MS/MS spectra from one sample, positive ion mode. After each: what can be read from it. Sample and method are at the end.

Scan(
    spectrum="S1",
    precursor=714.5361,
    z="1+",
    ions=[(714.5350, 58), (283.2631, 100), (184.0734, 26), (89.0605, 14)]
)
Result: Likely formula C36H72O12 ([M+NH4]+, ion C36H76NO12+). Observed at 12.3 min.

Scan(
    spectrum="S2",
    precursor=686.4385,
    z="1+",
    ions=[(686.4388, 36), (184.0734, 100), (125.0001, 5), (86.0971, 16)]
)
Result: Best ion formula, uncertain: C36H65NO9P+. Likely class: Glycerophospholipids. Observed at 12.3 min.
Fragment ions: m/z 686.4388 C36H65NO9P+ precursor; m/z 125.0001 C2H6O4P+; m/z 86.0971 C5H12N+

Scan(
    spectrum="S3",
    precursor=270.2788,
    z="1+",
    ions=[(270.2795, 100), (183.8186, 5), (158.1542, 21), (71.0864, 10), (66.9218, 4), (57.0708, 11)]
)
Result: Likely formula C17H35NO ([M+H]+, ion C17H36NO+). Observed at 12.3 min.
Chance of each structure for C17H35NO [M+H]+: 7-methyl-N-octyloctanamide, CCCCCCCCNC(=O)CCCCCC(C)C: 28%; N-octylnonanamide, CCCCCCCCNC(=O)CCCCCCCC: 8%; Capsi-amide, CC(=O)NCCCCCCCCCCCCC(C)C: 6%; not listed: 58%
Fragment ions: m/z 270.2795 C17H36NO+ precursor; m/z 158.1542 C9H20NO+ (loss of C8H16); m/z 71.0864 C5H11+ (loss of C12H25NO); m/z 57.0708 C4H9+

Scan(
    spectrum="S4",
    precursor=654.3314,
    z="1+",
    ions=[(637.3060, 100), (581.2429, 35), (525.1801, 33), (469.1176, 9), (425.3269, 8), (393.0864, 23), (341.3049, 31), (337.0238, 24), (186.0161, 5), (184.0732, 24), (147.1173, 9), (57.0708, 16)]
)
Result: Best ion formula, uncertain: C33H54NO8P2+. Observed at 12.3 min.
Fragment ions: m/z 637.3060 C33H51O8P2+ (loss of NH3); m/z 581.2429 C29H43O8P2+ (loss of C4H11N); m/z 525.1801 C25H35O8P2+ (loss of C8H19N); m/z 469.1176 C21H27O8P2+ (loss of C12H27N); m/z 425.3269 C25H45O5+; m/z 393.0864 C15H23O8P2+; m/z 337.0238 C11H15O8P2+; m/z 147.1173 C11H15+; m/z 57.0708 C4H9+

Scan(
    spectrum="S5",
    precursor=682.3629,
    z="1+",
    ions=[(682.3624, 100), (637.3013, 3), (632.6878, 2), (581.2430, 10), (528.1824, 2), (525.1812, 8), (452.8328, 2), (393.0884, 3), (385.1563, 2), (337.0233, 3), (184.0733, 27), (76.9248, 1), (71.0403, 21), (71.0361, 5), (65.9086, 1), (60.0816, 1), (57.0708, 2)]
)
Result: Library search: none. Formula: undetermined. Fragments with one fitting formula: 60.0816 C3H10N+, 57.0708 C4H9+. Observed at 12.3 min.

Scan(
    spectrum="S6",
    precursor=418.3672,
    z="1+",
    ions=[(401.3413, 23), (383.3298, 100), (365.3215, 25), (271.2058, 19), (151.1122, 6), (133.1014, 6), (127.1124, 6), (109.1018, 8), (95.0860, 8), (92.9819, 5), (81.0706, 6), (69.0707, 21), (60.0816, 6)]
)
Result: Likely formula C27H44O2 ([M+NH4]+, ion C27H48NO2+). Observed at 12.3 min.

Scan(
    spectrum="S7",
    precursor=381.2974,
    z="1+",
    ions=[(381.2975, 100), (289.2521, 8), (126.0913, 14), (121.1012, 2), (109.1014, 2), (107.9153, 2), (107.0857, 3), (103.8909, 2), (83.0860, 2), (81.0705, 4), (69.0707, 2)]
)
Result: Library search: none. Formula: undetermined. Fragments with one fitting formula: 121.1012 C9H13+, 109.1014 C8H13+, 107.0857 C8H11+, 83.0860 C6H11+, 81.0705 C6H9+, 69.0707 C5H9+. Observed at 12.3 min.

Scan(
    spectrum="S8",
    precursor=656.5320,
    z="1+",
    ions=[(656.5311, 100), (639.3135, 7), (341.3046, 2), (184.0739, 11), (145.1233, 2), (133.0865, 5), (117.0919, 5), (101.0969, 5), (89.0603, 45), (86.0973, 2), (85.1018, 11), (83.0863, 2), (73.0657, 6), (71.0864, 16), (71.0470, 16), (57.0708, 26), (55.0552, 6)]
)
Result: Tentatively CCCCCCCCCCCCCCCCOCCOCCOCCOCCOCCOCCOCCOCCOCCO or a related isomer (C34H70O10, [M+NH4]+). Likely class: Organooxygen compounds. Observed at 12.4 min.
Chance of each structure for C34H70O10 [M+NH4]+: CCCCCCCCCCCCCCCCOCCOCCOCCOCCOCCOCCOCCOCCOCCO: 68%; not listed: 32%
Fragment ions: m/z 656.5311 C34H74NO10+ precursor; m/z 145.1233 C8H17O2+; m/z 117.0919 C6H13O2+; m/z 101.0969 C6H13O+; m/z 85.1018 C6H13+; m/z 83.0863 C6H11+; m/z 73.0657 C4H9O+; m/z 71.0864 C5H11+; m/z 57.0708 C4H9+; m/z 55.0552 C4H7+

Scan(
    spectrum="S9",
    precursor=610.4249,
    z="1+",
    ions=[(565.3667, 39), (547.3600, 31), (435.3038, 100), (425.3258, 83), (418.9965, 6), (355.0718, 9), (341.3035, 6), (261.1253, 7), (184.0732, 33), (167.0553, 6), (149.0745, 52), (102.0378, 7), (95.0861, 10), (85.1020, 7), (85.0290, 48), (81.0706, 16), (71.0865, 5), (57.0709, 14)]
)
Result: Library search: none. Formula: undetermined. Fragments with one fitting formula: 95.0861 C7H11+, 85.1020 C6H13+, 85.0290 C4H5O2+, 81.0706 C6H9+. Observed at 12.4 min.

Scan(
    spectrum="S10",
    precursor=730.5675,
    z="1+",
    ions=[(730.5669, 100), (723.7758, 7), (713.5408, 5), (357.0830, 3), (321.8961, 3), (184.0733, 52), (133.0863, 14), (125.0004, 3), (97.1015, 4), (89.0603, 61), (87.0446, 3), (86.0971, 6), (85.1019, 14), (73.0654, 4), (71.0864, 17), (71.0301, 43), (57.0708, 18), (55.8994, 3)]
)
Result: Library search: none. Formula: undetermined. Fragments with one fitting formula: 133.0863 C6H13O3+, 97.1015 C7H13+, 89.0603 C4H9O2+, 87.0446 C4H7O2+, 86.0971 C5H12N+, 85.1019 C6H13+, 73.0654 C4H9O+, 71.0864 C5H11+. Possible markers: 133.0863 (polyethylene glycol unit), 89.0603 (polyethylene glycol unit). Observed at 12.4 min.

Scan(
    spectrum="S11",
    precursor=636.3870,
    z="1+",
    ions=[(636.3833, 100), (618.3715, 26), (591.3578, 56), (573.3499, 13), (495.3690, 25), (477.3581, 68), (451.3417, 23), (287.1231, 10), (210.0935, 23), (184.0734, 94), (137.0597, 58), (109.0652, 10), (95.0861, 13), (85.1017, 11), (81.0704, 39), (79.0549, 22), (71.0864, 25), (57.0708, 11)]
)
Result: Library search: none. Formula: undetermined. Mass differences fit C2H8NO4P to 495.3690. Fragments with one fitting formula: 109.0652 C7H9O+, 95.0861 C7H11+, 85.1017 C6H13+, 81.0704 C6H9+, 79.0549 C6H7+, 71.0864 C5H11+, 57.0708 C4H9+. Observed at 12.4 min.

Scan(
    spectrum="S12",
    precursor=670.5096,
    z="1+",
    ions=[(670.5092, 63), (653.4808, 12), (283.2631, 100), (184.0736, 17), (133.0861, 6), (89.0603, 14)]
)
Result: Tentatively CCCCCCCCCCCCCCCC(=O)OCCOCCOCCOCCOCCOCCOCCOCCOCCO or a related isomer (C34H68O11, [M+NH4]+). Likely class: Fatty Acyls. Observed at 12.4 min.
Chance of each structure for C34H68O11 [M+NH4]+: CCCCCCCCCCCCCCCC(=O)OCCOCCOCCOCCOCCOCCOCCOCCOCCO: 68%; not listed: 32%
Fragment ions: m/z 670.5092 C34H72NO11+ precursor; m/z 283.2631 C18H35O2+; m/z 133.0861 C6H13O3+; m/z 89.0603 C4H9O2+

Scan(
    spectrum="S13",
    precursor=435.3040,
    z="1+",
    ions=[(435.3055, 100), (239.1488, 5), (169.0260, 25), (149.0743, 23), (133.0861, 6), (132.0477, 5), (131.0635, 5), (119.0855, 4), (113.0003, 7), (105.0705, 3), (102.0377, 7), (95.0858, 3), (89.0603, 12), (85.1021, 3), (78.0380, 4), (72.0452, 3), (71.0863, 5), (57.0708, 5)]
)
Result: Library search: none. Formula: undetermined. Fragments with one fitting formula: 119.0855 C9H11+, 105.0705 C8H9+, 95.0858 C7H11+, 89.0603 C4H9O2+, 85.1021 C6H13+, 72.0452 C3H6NO+, 71.0863 C5H11+, 57.0708 C4H9+. Possible markers: 89.0603 (polyethylene glycol unit). Observed at 12.4 min.

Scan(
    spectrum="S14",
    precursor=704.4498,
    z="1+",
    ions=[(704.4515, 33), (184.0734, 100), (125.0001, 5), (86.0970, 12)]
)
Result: Tentatively the lipid PC 28:3;O2 (C36H66NO10P, [M+H]+). Observed at 12.4 min.
Fragment ions: m/z 704.4515 C36H67NO10P+ precursor; m/z 125.0001 C2H6O4P+; m/z 86.0970 C5H12N+

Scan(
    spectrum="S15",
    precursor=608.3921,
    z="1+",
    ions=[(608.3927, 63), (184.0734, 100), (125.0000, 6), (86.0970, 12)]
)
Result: Tentatively the lipid PC 22:1;O (C30H58NO9P, [M+H]+). Observed at 12.4 min.
Fragment ions: m/z 608.3927 C30H59NO9P+ precursor; m/z 125.0000 C2H6O4P+; m/z 86.0970 C5H12N+

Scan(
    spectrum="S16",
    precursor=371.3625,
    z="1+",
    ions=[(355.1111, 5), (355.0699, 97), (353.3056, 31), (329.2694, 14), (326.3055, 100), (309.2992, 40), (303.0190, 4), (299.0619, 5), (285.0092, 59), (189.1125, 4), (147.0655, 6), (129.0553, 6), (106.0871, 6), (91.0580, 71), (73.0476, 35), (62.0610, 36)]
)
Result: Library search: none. Formula: undetermined. Mass differences fit C2H7N to 326.3055. Fragments with one fitting formula: 129.0553 C6H9O3+, 106.0871 C4H12NO2+, 62.0610 C2H8NO+. Observed at 12.4 min.

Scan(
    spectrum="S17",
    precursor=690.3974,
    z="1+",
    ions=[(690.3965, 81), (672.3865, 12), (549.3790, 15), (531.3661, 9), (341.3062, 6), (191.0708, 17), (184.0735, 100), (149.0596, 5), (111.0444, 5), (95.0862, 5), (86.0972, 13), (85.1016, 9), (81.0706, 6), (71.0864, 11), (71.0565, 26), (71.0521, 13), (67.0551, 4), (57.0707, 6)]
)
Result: Best ion formula, uncertain: C34H61NO11P+. Likely class: Glycerophospholipids. Observed at 12.4 min.
Fragment ions: m/z 690.3965 C34H61NO11P+ precursor; m/z 549.3790 C32H53O7+ (loss of C2H8NO4P); m/z 531.3661 C25H56O9P+ (loss of C9H5NO2); m/z 341.3062 C21H41O3+; m/z 191.0708 C11H11O3+; m/z 149.0596 C9H9O2+; m/z 111.0444 C6H7O2+; m/z 95.0862 C7H11+; m/z 86.0972 C5H12N+; m/z 85.1016 C6H13+; m/z 81.0706 C6H9+; m/z 71.0864 C5H11+; m/z 67.0551 C5H7+; m/z 57.0707 C4H9+

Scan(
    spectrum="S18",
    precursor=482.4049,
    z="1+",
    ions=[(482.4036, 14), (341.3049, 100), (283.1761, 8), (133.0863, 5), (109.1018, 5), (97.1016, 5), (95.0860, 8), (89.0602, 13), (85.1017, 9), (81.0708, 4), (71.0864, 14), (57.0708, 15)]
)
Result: The ion is C25H56NO7+. This scan alone may not settle the call. Much of the strong signal is not assigned to this ion. Observed at 12.4 min.

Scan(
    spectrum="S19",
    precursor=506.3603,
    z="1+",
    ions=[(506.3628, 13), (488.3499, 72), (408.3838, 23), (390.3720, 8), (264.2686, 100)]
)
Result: Probably CerP 26:1;O2, C26H52NO6P, as [M+H]+. Observed at 12.4 min.
Fragment ions: m/z 506.3628 C26H53NO6P+ precursor; m/z 488.3499 C26H51NO5P+ (loss of H2O); m/z 408.3838 C26H50NO2+ (loss of H3PO4); m/z 264.2686 C18H34N+

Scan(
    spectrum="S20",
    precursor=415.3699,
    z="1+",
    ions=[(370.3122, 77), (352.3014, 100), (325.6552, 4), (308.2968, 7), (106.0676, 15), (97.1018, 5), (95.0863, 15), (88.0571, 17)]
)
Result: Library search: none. Formula: undetermined. Fragments with one fitting formula: 97.1018 C7H13+, 95.0863 C7H11+. Observed at 12.5 min.

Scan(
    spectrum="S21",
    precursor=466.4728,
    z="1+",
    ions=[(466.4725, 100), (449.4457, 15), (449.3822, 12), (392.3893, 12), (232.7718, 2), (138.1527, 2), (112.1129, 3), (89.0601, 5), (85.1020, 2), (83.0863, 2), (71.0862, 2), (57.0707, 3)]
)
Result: Likely formula C29H59N3O ([M+H]+, ion C29H60N3O+). Observed at 12.5 min.

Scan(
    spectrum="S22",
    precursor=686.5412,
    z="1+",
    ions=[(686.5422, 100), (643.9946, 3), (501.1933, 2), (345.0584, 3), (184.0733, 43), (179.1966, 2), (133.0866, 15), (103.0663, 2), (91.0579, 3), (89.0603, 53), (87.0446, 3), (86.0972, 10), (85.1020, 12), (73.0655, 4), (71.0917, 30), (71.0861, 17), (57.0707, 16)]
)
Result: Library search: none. Formula: undetermined. Fragments with one fitting formula: 133.0866 C6H13O3+, 89.0603 C4H9O2+, 87.0446 C4H7O2+, 86.0972 C5H12N+, 85.1020 C6H13+, 73.0655 C4H9O+, 71.0861 C5H11+, 57.0707 C4H9+. Possible markers: 133.0866 (polyethylene glycol unit), 89.0603 (polyethylene glycol unit). Observed at 12.5 min.

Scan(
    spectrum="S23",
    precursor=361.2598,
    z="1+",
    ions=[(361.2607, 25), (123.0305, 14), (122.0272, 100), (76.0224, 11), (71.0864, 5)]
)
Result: Tentatively N-palmitoyl-cysteine, CCCCCCCCCCCCCCCC(=O)NC(CS)C(=O)O or a related isomer (C19H37NO3S, [M+H]+). Likely class: Carboxylic acids and derivatives. The selected precursor is its M+1 isotope peak. Observed at 12.5 min.

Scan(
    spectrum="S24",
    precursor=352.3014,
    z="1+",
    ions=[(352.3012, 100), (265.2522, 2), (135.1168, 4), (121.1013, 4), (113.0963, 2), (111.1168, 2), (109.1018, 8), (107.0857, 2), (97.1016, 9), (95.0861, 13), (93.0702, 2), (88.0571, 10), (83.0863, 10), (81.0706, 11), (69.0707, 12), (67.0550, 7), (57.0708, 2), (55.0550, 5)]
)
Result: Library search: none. Formula: undetermined. Fragments with one fitting formula: 135.1168 C10H15+, 121.1013 C9H13+, 113.0963 C7H13O+, 111.1168 C8H15+, 109.1018 C8H13+, 107.0857 C8H11+, 97.1016 C7H13+, 95.0861 C7H11+, 93.0702 C7H9+, 83.0863 C6H11+, 81.0706 C6H9+, 69.0707 C5H9+, 67.0550 C5H7+, 57.0708 C4H9+, 55.0550 C4H7+. Observed at 12.5 min.

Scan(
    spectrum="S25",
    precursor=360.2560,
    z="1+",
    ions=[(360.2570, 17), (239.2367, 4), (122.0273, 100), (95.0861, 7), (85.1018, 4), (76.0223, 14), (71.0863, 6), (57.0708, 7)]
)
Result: Tentatively N-palmitoyl-cysteine, CCCCCCCCCCCCCCCC(=O)NC(CS)C(=O)O or a related isomer (C19H37NO3S, [M+H]+). Likely class: Carboxylic acids and derivatives. Observed at 12.5 min.
Chance of each structure for C19H37NO3S [M+H]+: N-palmitoyl-cysteine, CCCCCCCCCCCCCCCC(=O)NC(CS)C(=O)O: 70%; not listed: 30%
Fragment ions: m/z 360.2570 C19H38NO3S+ precursor; m/z 122.0273 C3H8NO2S+; m/z 95.0861 C7H11+; m/z 85.1018 C6H13+; m/z 76.0223 C2H6NS+; m/z 71.0863 C5H11+; m/z 57.0708 C4H9+

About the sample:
Organism or sample type: Mus musculus
MS platform: Q Exactive
Preparation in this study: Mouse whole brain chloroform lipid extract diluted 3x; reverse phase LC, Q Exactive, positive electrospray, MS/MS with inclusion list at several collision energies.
Study design: LC-MS/MS data from mouse whole brain lipid extracts and lipid standard mixes were acquired to support FDR-controlled metabolite annotation for imaging mass spectrometry. The runs differ mainly in collision energy and sample type (brain extract vs standard mix).
Run details: extract: chloroform lipid extract, 3x diluted; method: reverse phase LC, Q Exactive, positive mode; genotype: wild type; material: whole brain
Project: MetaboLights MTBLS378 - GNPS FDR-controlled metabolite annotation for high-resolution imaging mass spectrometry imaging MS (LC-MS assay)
